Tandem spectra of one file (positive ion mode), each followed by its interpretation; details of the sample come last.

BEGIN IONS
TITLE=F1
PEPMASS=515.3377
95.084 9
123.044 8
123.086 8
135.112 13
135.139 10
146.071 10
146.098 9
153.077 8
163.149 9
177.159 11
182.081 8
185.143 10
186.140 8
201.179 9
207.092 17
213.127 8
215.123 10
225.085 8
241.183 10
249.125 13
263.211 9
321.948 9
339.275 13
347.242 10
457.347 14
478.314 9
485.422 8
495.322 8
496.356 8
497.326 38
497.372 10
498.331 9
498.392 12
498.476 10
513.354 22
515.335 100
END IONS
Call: Mass differences fit H2O to 497.326. Best ion formula, uncertain: C29H48NaO6+. This scan alone may not settle the call. It comes off at 563 s.

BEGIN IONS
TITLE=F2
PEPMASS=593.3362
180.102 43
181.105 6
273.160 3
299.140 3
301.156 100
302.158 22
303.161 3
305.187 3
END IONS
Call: The ion is C33H45N4O6+. This scan alone may not settle the call. It comes off at 577 s.

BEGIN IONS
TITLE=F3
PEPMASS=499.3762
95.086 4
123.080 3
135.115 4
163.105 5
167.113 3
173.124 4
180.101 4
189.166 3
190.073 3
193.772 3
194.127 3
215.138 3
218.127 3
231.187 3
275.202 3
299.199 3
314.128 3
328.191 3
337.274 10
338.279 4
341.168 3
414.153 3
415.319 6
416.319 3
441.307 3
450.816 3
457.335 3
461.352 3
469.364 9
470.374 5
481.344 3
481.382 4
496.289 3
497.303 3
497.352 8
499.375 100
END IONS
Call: Mass differences fit CH2O to 469.364. Tentatively Protopanaxatriol, CC(C)=CCCC(C)(O)C1CCC2(C)C1C(O)CC1C3(C)CCC(O)C(C)(C)C3C(O)CC12C (C30H52O4, [M+Na]+). It comes off at 558 s.

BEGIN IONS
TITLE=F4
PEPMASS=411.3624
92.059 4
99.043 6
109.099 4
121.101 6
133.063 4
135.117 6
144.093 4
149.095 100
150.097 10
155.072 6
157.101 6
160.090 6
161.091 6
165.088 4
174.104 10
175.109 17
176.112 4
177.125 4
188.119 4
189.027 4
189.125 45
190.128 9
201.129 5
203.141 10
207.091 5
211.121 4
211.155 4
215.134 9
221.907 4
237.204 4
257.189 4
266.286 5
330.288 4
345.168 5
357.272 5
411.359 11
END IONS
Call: Best ion formula, uncertain: C29H47O+. This scan alone may not settle the call. It comes off at 544 s.
Structure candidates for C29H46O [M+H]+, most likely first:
- Stigmasta-4,6-dien-3-one, CCC(CCC(C)C1CCC2C3C=CC4=CC(=O)CCC4(C)C3CCC12C)C(C)C: 10%
- CC(C)=CCCC(C)CCCC(C)=CCCC1(C)CCc2cc(C)c(C)c(C)c2O1: 9%
- something else: 81%

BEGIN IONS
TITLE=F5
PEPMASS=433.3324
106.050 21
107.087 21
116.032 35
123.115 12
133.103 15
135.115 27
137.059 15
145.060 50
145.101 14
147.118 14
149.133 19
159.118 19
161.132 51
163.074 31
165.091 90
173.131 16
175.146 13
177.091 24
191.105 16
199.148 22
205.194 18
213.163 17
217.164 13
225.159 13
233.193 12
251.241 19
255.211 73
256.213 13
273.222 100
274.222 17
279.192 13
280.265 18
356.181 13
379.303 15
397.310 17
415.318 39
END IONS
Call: Mass differences fit H2O to 415.318, 2 H2O to 397.310. Likely formula C27H44O4 ([M+H]+, ion C27H45O4+). It comes off at 559 s.
Structure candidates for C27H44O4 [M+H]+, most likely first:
- Barbourgenin, CC1C2C(CC3C4CCC5CC(O)CCC5(C)C4CCC32C)OC12CCC(CO)CO2: 6%
- CC1COC(C2(O)OC3CC4C5CCC6CC(O)CCC6(C)C5CCC4(C)C3C2C)C1: 5%
- CC1COC2(OC3CC4C5CCC6CC(O)CCC6(C)C5CCC4(C)C3C2C)C(O)C1: 4%
- something else: 85%

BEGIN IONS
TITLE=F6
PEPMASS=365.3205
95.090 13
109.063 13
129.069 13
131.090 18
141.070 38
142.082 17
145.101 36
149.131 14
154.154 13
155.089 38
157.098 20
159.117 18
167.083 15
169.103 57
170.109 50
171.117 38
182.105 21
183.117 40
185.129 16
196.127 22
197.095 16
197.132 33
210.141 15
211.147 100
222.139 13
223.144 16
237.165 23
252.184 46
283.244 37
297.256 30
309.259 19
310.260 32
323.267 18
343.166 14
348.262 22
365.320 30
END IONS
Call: Mass differences fit C5H8 to 297.256. Best ion formula, uncertain: C27H41+. This scan alone may not settle the call. It comes off at 568 s.

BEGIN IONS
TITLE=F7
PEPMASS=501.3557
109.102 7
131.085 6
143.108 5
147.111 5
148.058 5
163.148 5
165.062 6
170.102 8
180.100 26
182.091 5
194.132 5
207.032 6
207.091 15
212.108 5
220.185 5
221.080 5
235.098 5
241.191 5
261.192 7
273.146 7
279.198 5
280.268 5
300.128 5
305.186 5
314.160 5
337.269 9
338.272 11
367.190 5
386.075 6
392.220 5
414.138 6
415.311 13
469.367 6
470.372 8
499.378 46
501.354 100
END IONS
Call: Small ions: 143.108 C8H15O2+, 109.102 C8H13+. It comes off at 561 s.

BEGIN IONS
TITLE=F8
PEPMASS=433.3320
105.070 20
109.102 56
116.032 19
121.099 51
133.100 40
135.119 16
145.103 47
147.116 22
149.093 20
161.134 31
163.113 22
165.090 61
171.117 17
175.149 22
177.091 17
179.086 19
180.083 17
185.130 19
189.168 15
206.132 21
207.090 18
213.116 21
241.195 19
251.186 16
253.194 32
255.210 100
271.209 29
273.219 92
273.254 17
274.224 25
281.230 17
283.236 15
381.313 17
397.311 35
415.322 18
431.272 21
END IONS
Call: Mass differences fit H2O to 415.322, 2 H2O to 397.311. The ion is C27H45O4+. It comes off at 564 s.

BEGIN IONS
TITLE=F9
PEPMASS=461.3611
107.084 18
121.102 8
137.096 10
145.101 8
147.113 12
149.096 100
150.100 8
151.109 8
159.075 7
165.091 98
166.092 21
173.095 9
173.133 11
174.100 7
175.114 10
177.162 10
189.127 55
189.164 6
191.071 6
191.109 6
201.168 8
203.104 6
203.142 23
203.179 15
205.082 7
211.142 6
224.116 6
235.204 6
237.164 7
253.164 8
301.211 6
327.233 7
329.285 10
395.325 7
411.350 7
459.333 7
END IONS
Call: Best ion formula, uncertain: C29H49O4+. This ion alone may not settle the call. It comes off at 554 s.

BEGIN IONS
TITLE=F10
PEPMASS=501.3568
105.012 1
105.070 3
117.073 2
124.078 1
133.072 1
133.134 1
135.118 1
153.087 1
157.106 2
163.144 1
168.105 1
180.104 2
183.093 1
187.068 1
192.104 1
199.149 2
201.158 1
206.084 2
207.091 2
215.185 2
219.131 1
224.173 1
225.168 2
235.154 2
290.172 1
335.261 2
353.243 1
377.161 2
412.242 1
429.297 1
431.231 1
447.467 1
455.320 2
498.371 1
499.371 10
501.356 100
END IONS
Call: Small ions: 135.118 C10H15+, 133.134 C6H17N2O+, 105.070 C8H9+. It comes off at 574 s.

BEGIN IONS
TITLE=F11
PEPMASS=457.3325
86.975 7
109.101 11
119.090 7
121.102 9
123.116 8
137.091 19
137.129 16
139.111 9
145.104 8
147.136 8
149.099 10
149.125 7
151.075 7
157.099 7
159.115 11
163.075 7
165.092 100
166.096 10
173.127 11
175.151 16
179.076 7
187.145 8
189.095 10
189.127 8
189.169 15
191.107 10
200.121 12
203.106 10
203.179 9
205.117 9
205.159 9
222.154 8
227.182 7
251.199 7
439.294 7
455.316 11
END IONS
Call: Best ion formula, uncertain: C29H45O4+. It comes off at 550 s.
Structure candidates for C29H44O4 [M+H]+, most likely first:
- CC(=CCCC(C)=CCCC1(C)CCc2c(C)c(O)c(C)c(C)c2O1)CCC=C(CO)CO: 39%
- something else: 61%

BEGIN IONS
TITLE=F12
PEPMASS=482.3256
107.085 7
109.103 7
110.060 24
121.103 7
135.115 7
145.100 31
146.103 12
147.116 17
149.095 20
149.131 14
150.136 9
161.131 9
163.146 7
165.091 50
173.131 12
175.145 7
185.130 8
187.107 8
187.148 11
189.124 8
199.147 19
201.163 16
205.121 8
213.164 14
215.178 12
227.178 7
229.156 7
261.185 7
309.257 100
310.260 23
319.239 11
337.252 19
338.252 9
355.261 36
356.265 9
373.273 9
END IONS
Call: Likely formula C30H43NO4 ([M+H]+, ion C30H44NO4+). Class: Steroids and steroid derivatives. It comes off at 544 s.
Structure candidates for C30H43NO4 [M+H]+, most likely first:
- CC(CCC(=O)Nc1ccccc1O)C1CCC2C3CCC4CC(O)CCC4(C)C3CC(=O)C12C (in silico): 7%
- CC(CCC(=O)Nc1ccc(O)cc1)C1CCC2C3CCC4CC(O)CCC4(C)C3CC(=O)C12C (in silico): 6%
- something else: 87%

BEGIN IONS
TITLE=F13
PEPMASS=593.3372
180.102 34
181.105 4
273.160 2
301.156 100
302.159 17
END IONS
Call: The ion is C33H45N4O6+. Class: Tetrapyrroles and derivatives. This scan alone may not settle the call. It comes off at 579 s.

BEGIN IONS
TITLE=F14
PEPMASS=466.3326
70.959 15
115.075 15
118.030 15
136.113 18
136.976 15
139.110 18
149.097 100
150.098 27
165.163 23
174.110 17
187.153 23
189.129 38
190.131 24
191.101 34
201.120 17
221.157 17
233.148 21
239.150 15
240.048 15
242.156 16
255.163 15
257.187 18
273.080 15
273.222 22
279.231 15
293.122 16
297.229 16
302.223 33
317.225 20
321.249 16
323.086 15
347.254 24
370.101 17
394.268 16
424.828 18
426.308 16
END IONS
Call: The ion is C30H44NO3+. This ion alone may not settle the call. Some main peaks are unassigned, so the spectrum may be mixed. It comes off at 575 s.

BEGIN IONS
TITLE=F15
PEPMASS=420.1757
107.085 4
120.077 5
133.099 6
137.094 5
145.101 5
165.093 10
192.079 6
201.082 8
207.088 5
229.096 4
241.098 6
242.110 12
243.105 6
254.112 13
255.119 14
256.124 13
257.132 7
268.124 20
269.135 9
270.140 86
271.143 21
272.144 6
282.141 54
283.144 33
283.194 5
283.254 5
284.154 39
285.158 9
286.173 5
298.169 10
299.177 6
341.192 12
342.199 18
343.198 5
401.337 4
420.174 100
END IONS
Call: Small ions: 145.101 C11H13+, 107.085 C8H11+. It comes off at 571 s.

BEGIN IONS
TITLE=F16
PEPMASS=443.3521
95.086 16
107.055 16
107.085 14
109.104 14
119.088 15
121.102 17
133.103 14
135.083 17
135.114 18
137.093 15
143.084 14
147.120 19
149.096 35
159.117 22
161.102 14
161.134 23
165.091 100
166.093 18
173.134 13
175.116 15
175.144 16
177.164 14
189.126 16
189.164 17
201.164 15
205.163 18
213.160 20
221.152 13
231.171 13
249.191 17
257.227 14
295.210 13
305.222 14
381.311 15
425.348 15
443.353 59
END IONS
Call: Best ion formula, uncertain: C29H47O3+. It comes off at 561 s.

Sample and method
The study covers: Homo sapiens, Rattus norvegicus
Instrument: maXis
Preparation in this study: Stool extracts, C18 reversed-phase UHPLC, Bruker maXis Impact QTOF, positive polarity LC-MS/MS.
Material: stool
Method: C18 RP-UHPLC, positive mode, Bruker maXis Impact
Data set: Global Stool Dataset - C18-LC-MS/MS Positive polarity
